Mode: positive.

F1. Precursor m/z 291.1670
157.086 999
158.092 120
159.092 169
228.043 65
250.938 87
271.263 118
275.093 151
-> Tentative formulas, best first: C11H23N4O5+ (58% of fragment height). Retention 57 s.

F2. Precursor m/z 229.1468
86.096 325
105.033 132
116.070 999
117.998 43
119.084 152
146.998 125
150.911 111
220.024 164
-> Fragments with one fitting formula: 86.096 C5H12N+. Retention 99 s.

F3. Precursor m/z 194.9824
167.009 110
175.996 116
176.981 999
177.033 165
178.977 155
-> Reads as inorganic or metal-containing ion. A better scan would help confirm this. Retention 100 s.

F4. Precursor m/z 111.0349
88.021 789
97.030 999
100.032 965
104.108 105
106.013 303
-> Fragments with one fitting formula: 97.030 C5H5O2+. Retention 116 s.

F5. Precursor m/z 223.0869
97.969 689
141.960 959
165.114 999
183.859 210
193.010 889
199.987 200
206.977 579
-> Reads as metal adduct ion. A better scan would help confirm this. Retention 120 s.

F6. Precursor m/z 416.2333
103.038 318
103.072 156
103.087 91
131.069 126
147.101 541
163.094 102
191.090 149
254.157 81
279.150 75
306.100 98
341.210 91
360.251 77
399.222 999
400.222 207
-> Fragments with one fitting formula: 103.087 C4H11N2O+, 103.038 C4H7O3+. Retention 168 s.

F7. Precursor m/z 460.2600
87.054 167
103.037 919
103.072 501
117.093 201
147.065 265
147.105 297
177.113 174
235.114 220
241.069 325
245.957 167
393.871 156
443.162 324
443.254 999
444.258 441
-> Fragments with one fitting formula: 117.093 C6H13O2+, 103.037 C4H7O3+, 87.054 C3H7N2O+. Retention 175 s.

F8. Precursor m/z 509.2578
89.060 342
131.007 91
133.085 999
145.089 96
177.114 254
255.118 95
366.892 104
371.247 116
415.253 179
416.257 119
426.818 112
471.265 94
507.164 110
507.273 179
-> Fragments with one fitting formula: 89.060 C4H9O2+. Retention 199 s.

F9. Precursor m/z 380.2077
89.058 478 "C4H9O2+"
103.074 999 "C5H11O2+"
133.086 599 "C6H13O3+"
134.086 119
147.101 408 "C7H15O3+"
166.088 61 "C9H12NO2+"
173.100 70
175.094 80
177.114 359 "C8H17O4+"
199.127 117
221.140 164 "C10H21O5+"
239.143 84 "C17H19O+"
283.173 102
284.180 63
-> Best ion formula, uncertain: C20H30NO6+. Retention 203 s.

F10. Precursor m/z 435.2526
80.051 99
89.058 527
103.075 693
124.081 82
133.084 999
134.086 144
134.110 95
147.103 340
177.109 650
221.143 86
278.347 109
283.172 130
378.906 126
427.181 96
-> Fragments with one fitting formula: 89.058 C4H9O2+, 80.051 C5H6N+. Retention 212 s.

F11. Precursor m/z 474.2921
87.044 112 "C4H7O2+"
89.041 119
89.058 154 "C4H9O2+"
103.074 999 "C5H11O2+"
133.085 968 "C6H13O3+"
133.110 113
147.100 715
148.102 144
166.091 115
177.111 397 "C8H17O4+"
191.126 138 "C9H19O4+"
231.123 112 "C11H19O5+"
346.718 120
468.271 235
-> Best ion formula, uncertain: C20H44NO11+. This ion alone may not settle the call. Retention 214 s.

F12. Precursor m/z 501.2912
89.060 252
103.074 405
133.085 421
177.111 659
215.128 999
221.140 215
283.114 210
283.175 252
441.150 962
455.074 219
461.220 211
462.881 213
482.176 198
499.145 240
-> Fragments with one fitting formula: 89.060 C4H9O2+. Retention 220 s.

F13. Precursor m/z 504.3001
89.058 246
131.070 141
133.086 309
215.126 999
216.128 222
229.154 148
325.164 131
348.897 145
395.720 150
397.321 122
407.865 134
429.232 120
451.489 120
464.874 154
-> Fragments with one fitting formula: 89.058 C4H9O2+. Retention 220 s.

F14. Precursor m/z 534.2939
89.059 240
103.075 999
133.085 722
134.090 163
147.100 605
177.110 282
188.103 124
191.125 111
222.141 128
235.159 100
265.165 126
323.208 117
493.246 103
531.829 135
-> Fragments with one fitting formula: 89.059 C4H9O2+. Retention 221 s.

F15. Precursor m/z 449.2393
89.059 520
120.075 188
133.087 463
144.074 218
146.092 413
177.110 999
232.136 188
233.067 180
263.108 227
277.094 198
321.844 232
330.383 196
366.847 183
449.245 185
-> Fragments with one fitting formula: 89.059 C4H9O2+. Retention 236 s.

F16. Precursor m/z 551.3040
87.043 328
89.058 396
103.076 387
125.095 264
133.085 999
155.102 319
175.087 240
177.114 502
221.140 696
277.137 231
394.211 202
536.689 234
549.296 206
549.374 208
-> Fragments with one fitting formula: 89.058 C4H9O2+, 87.043 C4H7O2+. Retention 261 s.

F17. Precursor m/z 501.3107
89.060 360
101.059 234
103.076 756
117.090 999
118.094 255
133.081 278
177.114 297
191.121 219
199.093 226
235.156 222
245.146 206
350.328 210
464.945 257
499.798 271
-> Fragments with one fitting formula: 89.060 C4H9O2+. Retention 268 s.

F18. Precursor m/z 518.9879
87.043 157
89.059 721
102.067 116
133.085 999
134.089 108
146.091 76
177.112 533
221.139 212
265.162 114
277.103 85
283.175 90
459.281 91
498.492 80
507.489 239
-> Fragments with one fitting formula: 89.059 C4H9O2+, 87.043 C4H7O2+. Retention 301 s.

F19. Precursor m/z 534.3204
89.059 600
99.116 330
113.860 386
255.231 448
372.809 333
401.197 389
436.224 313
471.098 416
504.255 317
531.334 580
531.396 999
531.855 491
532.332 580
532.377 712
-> Fragments with one fitting formula: 99.116 C7H15+, 89.059 C4H9O2+. Retention 389 s.

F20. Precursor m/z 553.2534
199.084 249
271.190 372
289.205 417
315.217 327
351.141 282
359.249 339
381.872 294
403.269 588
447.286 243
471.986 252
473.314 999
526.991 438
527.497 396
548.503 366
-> No confident match or formula. Retention 428 s.

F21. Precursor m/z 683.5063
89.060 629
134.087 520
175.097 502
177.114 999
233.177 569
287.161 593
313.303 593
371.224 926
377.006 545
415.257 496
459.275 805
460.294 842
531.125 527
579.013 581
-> Fragments with one fitting formula: 89.060 C4H9O2+. Retention 470 s.

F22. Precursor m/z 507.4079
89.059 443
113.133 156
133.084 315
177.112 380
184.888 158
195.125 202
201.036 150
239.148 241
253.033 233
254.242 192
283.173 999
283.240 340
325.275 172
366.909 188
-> Fragments with one fitting formula: 113.133 C8H17+, 89.059 C4H9O2+. Retention 475 s.

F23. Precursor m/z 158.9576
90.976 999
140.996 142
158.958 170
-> Reads as inorganic or metal-containing ion. A better scan would help confirm this. Retention 587 s.

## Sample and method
Organism or sample type: Homo sapiens
Acquired on: maXis
Clinical group: healthy
Method: C18 reverse phase, ESI positive, maXis
Extract: ethanol-water 1:1
Material: facial skin swab
Study: Shiseido skin samples
Tags: skin, beauty products
